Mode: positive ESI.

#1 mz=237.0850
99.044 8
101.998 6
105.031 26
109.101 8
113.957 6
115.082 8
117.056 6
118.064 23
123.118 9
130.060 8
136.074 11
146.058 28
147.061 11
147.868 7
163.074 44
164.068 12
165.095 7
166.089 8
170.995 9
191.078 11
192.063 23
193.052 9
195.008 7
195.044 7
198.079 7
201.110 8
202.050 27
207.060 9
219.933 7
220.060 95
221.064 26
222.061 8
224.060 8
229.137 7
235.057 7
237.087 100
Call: Peaks explained: 220.060 C11H10NO4+, 163.074 C10H11O2+. Ion formula probably C11H13N2O4+. Estimated probability 0.68. Elutes at 0.6 min.

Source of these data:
Organism or sample type: Homo sapiens
Instrument: maXis
Study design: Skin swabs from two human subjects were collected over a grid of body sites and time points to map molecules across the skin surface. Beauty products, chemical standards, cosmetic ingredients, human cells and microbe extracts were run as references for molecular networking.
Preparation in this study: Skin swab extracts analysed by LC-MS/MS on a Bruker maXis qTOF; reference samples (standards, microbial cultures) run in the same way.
Run details: material: skin swab
Project: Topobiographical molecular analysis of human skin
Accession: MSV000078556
